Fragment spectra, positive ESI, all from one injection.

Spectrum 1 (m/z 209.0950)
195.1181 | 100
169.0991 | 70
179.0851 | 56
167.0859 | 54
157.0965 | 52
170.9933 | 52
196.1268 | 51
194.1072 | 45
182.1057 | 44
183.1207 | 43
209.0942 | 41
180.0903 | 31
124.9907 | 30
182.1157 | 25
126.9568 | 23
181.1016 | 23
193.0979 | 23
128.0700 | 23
Precursor loses CH2O to 179.0851. RT 320 s.

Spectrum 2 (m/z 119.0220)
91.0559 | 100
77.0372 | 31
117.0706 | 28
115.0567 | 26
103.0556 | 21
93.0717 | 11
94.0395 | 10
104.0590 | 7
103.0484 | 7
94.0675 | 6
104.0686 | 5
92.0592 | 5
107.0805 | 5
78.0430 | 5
No confident match or formula. RT 325 s.

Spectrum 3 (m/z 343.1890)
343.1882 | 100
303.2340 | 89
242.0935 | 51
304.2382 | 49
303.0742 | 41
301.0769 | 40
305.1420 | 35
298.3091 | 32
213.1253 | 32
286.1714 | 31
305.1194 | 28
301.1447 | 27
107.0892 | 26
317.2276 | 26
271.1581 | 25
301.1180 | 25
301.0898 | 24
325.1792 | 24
Precursor loses H2O to 325.1792. RT 321 s.

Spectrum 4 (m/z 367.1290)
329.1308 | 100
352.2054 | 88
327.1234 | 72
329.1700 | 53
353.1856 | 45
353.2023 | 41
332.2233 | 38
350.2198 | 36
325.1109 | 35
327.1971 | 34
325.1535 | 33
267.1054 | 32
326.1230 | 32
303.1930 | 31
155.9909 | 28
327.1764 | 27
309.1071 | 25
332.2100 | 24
Best ion formula, uncertain: C20H19N2O5+. This scan alone may not settle the call. RT 310 s.

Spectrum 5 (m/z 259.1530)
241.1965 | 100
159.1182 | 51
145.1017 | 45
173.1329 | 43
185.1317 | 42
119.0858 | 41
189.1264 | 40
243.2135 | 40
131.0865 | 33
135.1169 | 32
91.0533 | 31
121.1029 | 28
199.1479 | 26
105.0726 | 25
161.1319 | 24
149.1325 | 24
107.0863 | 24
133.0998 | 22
Fragments with one fitting formula: 173.1329 C13H17+, 149.1325 C11H17+, 145.1017 C11H13+, 135.1169 C10H15+, 131.0865 C10H11+, 119.0858 C9H11+, 107.0863 C8H11+. RT 337 s.

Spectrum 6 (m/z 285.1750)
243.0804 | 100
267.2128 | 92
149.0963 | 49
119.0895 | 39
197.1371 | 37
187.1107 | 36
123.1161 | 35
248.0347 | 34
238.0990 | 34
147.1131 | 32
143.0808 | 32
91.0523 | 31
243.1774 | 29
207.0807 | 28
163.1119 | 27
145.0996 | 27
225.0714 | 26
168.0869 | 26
No annotation. RT 322 s.

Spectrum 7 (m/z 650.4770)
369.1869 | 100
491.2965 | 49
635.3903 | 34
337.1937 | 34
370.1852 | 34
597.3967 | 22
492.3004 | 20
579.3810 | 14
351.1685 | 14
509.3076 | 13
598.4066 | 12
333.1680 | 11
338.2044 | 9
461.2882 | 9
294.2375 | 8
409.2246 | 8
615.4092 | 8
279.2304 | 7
Best ion formula, uncertain: C34H69NO8P+. This scan alone may not settle the call. Much of the strong signal is not assigned to this ion. RT 316 s.

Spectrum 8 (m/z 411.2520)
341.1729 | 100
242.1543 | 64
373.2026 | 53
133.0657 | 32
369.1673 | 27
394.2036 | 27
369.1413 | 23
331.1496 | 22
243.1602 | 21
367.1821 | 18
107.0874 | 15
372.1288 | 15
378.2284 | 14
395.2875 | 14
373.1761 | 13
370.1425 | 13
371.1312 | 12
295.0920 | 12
Best ion formula, uncertain: C24H36NaO4+. RT 310 s.

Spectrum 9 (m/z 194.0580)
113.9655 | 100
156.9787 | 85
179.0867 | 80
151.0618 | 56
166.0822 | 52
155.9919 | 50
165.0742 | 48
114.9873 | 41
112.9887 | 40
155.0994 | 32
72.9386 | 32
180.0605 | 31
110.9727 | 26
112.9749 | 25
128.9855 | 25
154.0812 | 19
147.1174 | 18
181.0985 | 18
Not annotated. RT 326 s.

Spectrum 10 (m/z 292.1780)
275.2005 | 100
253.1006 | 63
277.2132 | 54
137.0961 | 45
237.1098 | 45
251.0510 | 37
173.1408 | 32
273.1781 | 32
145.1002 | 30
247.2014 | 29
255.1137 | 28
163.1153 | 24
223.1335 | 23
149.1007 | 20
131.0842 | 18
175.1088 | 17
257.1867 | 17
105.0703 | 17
Fragments with one fitting formula: 105.0703 C8H9+. RT 317 s.

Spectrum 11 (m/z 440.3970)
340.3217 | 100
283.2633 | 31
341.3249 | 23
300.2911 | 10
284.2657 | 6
Not annotated. RT 340 s.

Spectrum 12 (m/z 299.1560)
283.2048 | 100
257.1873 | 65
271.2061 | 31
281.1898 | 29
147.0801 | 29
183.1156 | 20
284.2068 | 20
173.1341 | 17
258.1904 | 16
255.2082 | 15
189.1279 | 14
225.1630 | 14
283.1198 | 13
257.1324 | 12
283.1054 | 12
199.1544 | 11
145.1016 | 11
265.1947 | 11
Fragments with one fitting formula: 145.1016 C11H13+. RT 317 s.

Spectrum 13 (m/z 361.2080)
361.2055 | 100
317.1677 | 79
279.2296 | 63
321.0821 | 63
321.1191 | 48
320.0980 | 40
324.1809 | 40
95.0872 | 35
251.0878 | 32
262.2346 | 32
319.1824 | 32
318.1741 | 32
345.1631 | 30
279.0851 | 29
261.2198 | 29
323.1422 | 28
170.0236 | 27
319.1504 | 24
No annotation. RT 310 s.

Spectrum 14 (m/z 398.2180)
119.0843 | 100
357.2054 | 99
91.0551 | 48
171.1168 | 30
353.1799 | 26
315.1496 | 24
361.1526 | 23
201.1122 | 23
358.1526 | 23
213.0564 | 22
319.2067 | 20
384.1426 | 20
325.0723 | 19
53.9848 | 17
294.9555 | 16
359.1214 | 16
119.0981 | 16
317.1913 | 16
Fragments with one fitting formula: 171.1168 C13H15+, 91.0551 C7H7+. Possible markers: 91.0551 (benzyl or tropylium). RT 323 s.

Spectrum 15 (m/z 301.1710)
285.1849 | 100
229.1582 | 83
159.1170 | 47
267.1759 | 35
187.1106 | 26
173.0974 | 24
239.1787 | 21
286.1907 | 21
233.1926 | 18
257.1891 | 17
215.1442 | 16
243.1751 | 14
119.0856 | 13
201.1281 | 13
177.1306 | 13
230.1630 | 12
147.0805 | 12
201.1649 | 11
Fragments with one fitting formula: 159.1170 C12H15+, 119.0856 C9H11+. RT 328 s.

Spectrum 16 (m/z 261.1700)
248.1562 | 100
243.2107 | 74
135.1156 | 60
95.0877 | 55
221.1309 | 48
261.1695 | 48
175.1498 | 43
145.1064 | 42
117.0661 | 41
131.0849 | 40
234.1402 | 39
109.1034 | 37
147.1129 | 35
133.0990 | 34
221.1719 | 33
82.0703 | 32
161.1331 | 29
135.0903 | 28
Unassigned. RT 335 s.

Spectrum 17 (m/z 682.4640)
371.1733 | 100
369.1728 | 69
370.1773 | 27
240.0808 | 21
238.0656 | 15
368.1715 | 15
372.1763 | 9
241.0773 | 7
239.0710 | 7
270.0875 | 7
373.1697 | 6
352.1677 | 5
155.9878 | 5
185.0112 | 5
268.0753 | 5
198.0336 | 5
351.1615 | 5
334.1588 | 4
Tentative formulas, best first: C36H64N3O9+ (91% of fragment height). RT 324 s.

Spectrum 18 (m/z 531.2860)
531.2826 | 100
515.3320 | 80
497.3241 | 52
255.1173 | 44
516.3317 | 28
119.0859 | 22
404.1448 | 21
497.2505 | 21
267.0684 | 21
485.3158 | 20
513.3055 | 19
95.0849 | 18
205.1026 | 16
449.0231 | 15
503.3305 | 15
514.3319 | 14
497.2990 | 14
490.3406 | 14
Precursor loses H2S to 497.2990. Fragments with one fitting formula: 119.0859 C9H11+. RT 325 s.

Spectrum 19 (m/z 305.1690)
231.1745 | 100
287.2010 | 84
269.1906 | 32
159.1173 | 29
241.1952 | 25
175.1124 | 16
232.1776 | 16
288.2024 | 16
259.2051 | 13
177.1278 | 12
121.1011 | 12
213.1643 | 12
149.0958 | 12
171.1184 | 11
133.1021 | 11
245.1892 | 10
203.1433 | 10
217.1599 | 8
Fragments with one fitting formula: 159.1173 C12H15+, 133.1021 C10H13+, 121.1011 C9H13+. RT 337 s.

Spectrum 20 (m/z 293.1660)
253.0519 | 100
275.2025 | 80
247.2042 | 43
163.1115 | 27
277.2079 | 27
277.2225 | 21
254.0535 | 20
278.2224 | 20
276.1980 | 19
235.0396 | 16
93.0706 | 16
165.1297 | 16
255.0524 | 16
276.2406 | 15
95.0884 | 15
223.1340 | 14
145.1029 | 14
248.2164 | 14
Fragments with one fitting formula: 93.0706 C7H9+. RT 327 s.

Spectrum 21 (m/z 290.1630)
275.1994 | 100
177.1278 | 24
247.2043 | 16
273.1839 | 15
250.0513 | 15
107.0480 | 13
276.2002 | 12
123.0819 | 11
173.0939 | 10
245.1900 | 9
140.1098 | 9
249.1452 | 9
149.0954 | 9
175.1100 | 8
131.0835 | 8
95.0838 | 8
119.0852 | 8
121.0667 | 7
Fragments with one fitting formula: 119.0852 C9H11+. RT 322 s.

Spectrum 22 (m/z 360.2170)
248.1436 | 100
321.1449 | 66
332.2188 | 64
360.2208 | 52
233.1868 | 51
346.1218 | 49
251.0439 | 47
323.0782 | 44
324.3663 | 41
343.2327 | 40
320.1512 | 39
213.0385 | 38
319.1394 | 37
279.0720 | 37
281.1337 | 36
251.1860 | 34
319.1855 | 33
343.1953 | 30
Best ion formula, uncertain: C21H30NO4+. RT 333 s.

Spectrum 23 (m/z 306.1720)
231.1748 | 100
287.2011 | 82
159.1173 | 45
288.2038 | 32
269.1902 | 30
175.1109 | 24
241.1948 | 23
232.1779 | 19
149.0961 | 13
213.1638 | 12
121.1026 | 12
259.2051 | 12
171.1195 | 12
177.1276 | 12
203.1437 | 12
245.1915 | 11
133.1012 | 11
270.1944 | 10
Fragments with one fitting formula: 159.1173 C12H15+, 133.1012 C10H13+. RT 337 s.

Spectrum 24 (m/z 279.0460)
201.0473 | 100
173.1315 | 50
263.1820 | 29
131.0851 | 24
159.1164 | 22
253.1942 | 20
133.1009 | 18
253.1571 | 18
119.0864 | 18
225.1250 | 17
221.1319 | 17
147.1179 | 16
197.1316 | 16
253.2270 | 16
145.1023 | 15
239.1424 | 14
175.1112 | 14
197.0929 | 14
Unassigned. RT 334 s.

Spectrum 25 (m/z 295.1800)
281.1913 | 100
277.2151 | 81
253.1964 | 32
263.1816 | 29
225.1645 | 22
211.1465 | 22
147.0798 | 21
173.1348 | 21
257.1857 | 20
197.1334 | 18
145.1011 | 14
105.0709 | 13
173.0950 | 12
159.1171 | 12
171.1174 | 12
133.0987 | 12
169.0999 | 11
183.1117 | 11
Fragments with one fitting formula: 171.1174 C13H15+, 159.1171 C12H15+, 145.1011 C11H13+, 105.0709 C8H9+. RT 335 s.

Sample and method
Organism or sample type: Lecanicillium psalliotae
Mass spectrometer: Xevo TQ MS
Study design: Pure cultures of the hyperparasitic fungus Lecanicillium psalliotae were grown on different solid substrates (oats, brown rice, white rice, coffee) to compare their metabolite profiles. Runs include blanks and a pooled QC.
Medium: white rice
Strain: H35
Project: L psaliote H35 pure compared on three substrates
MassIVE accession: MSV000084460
